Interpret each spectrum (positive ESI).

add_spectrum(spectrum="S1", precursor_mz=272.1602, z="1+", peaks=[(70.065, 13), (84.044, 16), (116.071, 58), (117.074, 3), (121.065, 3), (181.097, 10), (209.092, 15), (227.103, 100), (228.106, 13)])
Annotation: Mass differences fit C2H7N to 227.103, C3H9NO2 to 181.097. Candidate ion formulas, none certain: C12H22N3O4+ (83% of fragment height). Top candidate: [M+H]+ of C12H21N3O4. Under C12H22N3O4+: main product ions: 227.103 C10H15N2O4+, 209.092 C10H13N2O3+, 181.097 C9H13N2O2+, 116.071 C5H10NO2+, 84.044 C4H6NO+, 70.065 C4H8N+. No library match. It comes off at 0.6 min.

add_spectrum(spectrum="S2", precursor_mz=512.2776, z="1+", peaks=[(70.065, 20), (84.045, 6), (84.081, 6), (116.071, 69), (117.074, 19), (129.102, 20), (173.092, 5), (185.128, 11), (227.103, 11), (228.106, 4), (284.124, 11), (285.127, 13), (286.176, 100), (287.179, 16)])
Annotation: Fragments with one fitting formula: 116.071 C5H10NO2+, 84.081 C5H10N+, 84.045 C4H6NO+, 70.065 C4H8N+. Often a marker: 70.065 (proline immonium); isomers are possible. No formula scored well. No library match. It comes off at 0.6 min.

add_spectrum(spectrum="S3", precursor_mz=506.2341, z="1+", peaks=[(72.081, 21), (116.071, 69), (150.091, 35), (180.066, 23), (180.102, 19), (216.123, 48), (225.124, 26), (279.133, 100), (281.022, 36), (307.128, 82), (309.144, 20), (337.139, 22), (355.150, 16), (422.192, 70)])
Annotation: Tentative composition C21H36N3O11+. A better scan would help confirm this. It comes off at 0.6 min.
Annotated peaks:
  72.081: C4H10N+
  116.071: C5H10NO2+
  150.091: C9H12NO+
  180.066: C9H10NO3+
  180.102: C10H14NO2+
  216.123: C10H18NO4+
  225.124: C11H17N2O3+
  279.133: C14H19N2O4+
  309.144: C15H21N2O5+
  355.150: C16H23N2O7+
  422.192: C20H28N3O7+ (CH8O4 lost)

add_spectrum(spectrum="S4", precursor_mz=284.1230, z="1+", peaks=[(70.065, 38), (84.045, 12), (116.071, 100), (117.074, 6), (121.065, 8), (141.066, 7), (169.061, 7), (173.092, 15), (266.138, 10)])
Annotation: Tentatively O=C1CCC(C(=O)NCC(=O)N2CCCC2C(=O)O)N1 or a related isomer (C12H17N3O5, [M+H]+). It comes off at 0.6 min.
Annotated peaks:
  70.065: C4H8N+
  84.045: C4H6NO+
  116.071: C5H10NO2+
  121.065: C8H9O+
  141.066: C6H9N2O2+
  169.061: C7H9N2O3+
  173.092: C7H13N2O3+
Possible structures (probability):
  O=C1CCC(C(=O)NCC(=O)N2CCCC2C(=O)O)N1 as [M+H]+ 0.51
  Glu-Gly-Pro, NC(CCC(=O)O)C(=O)NCC(=O)N1CCCC1C(=O)O as [M+H-H2O]+ 0.04
  other 0.45

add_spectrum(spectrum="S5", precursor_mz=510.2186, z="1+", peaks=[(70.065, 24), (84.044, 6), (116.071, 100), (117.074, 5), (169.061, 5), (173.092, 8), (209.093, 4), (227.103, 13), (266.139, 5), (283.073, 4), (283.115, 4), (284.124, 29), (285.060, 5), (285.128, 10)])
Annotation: Tentative composition C21H36NO13+. This ion alone may not settle the call. It comes off at 0.6 min.
Annotated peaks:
  70.065: C4H8N+
  84.044: C4H6NO+
  116.071: C5H10NO2+
  266.139: C14H20NO4+
  284.124: C14H20O6+•

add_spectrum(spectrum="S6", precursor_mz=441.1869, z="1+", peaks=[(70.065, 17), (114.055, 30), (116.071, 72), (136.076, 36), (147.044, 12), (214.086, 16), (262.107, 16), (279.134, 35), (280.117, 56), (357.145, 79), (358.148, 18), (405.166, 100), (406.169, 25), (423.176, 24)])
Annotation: C20H29N2O9+; most likely C20H28N2O9 as [M+H]+. No structure assigned. It comes off at 0.6 min.
Annotated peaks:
  70.065: C4H8N+
  114.055: C5H8NO2+
  116.071: C5H10NO2+
  136.076: C8H10NO+
  147.044: C9H7O2+
  214.086: C13H12NO2+
  262.107: C14H16NO4+
  279.134: C14H19N2O4+
  280.117: C14H18NO5+
  357.145: C19H21N2O5+ (CH8O4 lost)
  405.166: C20H25N2O7+ (2 H2O lost)
  423.176: C20H27N2O8+ (H2O lost)
Possible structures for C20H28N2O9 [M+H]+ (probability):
  O=C(CNC(Cc1ccc(O)cc1)C(=O)N1CCCC1C(=O)O)C(O)C(O)C(O)CO (in silico) 0.09
  O=C(O)C1CCCN1C(=O)C(Cc1ccc(O)cc1)NCC1(O)OC(CO)C(O)C1O (in silico) 0.05
  other 0.86

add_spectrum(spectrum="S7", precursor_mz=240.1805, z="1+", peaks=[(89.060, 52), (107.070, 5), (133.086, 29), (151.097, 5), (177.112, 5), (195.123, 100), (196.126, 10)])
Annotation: Likely 3,6,9,12-Tetraoxatetradecan-1-ol, CCOCCOCCOCCOCCO (C10H22O5, [M+NH4]+). It comes off at 0.6 min.
Annotated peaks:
  89.060: C4H9O2+
  107.070: C4H11O3+ (piece *OCCOCCO)
  151.097: C6H15O4+ (piece *OCCOCCOCCO)
  177.112: C8H17O4+ (C2H9NO lost)
  195.123: C8H19O5+ (C2H7N lost)
Possible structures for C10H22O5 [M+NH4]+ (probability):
  3,6,9,12-Tetraoxatetradecan-1-ol, CCOCCOCCOCCOCCO 0.73
  other 0.27

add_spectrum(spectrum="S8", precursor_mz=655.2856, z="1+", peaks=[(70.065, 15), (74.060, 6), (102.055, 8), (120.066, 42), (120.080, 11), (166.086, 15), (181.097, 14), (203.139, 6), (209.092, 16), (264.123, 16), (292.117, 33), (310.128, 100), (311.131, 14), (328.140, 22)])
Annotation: Tentative composition C35H39N6O7+. It comes off at 0.6 min.
Annotated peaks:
  70.065: C4H8N+
  74.060: C3H8NO+
  102.055: C4H8NO2+
  120.066: C4H10NO3+
  120.080: C8H10N+
  166.086: C9H12NO2+
  181.097: C9H13N2O2+
  203.139: C9H19N2O3+
  209.092: C10H13N2O3+
  292.117: C15H18NO5+
  310.128: C15H20NO6+

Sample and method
Organism or sample type: Homo sapiens
Acquired on: Q Exactive
This injection: material: feces; method: C18 reverse phase, positive ESI, Q Exactive; time: day 14; extract: ethanol-water (9:1)
Keywords: SEED, untargeted metabolomics, fecal
